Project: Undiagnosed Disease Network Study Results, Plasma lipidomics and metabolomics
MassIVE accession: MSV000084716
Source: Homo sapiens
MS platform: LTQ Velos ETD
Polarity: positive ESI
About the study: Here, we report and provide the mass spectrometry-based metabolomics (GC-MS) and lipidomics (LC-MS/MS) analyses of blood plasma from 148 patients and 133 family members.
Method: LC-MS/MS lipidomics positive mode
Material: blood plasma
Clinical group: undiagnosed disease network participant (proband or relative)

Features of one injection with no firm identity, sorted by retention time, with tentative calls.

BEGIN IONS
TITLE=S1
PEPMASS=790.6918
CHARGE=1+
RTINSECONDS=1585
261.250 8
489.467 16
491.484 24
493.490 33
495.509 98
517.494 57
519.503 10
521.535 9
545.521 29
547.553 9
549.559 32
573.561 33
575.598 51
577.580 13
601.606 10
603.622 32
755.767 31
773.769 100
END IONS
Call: The ion is C49H92NO6+. This scan alone may not settle the call.

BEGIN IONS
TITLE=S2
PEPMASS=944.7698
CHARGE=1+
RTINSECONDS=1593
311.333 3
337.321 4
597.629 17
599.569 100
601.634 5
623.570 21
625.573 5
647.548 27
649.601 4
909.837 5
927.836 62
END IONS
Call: The ion is C61H102NO6+. This scan alone may not settle the call.

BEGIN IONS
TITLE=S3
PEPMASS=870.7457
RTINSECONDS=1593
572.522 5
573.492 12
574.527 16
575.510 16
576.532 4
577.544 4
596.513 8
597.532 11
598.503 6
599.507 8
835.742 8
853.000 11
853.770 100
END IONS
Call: The ion is C55H98NO6+. What was isolated is the M+2 isotope of that ion.

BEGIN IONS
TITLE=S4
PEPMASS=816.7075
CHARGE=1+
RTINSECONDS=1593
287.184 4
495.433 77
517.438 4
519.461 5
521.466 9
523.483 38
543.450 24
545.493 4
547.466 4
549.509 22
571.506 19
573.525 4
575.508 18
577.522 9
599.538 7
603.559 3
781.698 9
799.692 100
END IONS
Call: The ion is C51H94NO6+.

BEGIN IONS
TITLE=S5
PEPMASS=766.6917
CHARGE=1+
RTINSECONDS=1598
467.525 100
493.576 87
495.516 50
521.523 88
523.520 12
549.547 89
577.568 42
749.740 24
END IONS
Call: The ion is C47H92NO6+. This scan alone may not settle the call.

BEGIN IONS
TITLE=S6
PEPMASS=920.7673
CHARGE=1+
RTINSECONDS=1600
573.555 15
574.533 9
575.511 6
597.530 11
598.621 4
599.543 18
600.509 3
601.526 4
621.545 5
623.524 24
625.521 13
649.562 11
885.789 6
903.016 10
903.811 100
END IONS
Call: Ion formula probably C59H102NO6+. Some main peaks are unassigned, so the spectrum may be mixed.

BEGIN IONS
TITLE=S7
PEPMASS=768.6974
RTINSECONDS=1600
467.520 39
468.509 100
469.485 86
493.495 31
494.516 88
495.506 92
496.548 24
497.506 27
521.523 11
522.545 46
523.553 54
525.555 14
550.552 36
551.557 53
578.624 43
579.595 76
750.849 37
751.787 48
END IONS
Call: Ion formula probably C47H92NO6+. What was isolated is the M+2 isotope of that ion.

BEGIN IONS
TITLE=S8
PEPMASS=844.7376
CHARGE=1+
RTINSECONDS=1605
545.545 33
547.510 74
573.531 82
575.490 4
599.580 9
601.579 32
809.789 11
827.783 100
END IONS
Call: The ion is C53H98NO6+. Class: Glycerolipids. This scan alone may not settle the call.
Peak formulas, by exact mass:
  547.510 = C36H67O3+
  599.580 = C41H75O2+
  601.579 = C37H77O5+

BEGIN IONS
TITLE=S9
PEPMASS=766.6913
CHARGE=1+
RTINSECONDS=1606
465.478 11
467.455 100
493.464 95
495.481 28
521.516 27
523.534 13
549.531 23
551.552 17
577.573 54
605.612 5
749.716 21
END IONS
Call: The ion is C47H92NO6+. This scan alone may not settle the call.

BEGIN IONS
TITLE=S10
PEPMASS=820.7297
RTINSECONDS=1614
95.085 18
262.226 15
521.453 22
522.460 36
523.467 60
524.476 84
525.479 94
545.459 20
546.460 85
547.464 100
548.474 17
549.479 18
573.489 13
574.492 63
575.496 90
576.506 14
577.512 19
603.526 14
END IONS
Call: Ion formula probably C51H96NO6+. What was isolated is the M+2 isotope of that ion.

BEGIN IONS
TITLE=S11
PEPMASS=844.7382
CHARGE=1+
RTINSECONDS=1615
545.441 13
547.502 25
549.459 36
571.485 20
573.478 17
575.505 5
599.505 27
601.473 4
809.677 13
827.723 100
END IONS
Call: The ion is C53H98NO6+.

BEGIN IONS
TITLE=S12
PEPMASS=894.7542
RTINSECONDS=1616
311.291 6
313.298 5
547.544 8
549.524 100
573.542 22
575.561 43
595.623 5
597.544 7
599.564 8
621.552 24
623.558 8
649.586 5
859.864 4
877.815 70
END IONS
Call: Ion formula probably C57H100NO6+. Class: Glycerolipids.
Peak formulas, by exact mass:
  547.544 = C37H71O2+
  549.524 = C36H69O3+
  573.542 = C42H69+
  597.544 = C37H73O5+

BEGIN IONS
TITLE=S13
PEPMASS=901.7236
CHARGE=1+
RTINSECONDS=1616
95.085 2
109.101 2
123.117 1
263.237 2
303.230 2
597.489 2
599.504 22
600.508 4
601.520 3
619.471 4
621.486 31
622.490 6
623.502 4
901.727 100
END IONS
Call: Ion formula probably C57H98NaO6+.
Peak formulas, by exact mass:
  95.085 = C7H11+
  109.101 = C8H13+
  263.237 = C18H31O+
  303.230 = C18H32NaO2+
  901.727 = C57H98NaO6+ (precursor)

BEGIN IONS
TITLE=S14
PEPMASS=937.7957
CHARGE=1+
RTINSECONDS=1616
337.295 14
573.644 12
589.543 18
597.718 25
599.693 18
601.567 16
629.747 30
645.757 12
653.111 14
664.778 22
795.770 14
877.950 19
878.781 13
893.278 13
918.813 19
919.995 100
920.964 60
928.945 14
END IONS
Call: Ion formula probably C59H105N2O6+. Another ion of the same compound would help confirm this.

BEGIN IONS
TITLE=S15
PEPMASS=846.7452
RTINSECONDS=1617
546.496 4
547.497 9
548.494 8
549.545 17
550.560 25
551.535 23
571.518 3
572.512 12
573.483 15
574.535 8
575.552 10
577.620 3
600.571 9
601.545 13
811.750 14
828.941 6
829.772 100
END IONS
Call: The ion is C53H98NO6+. What was isolated is the M+2 isotope of that ion.
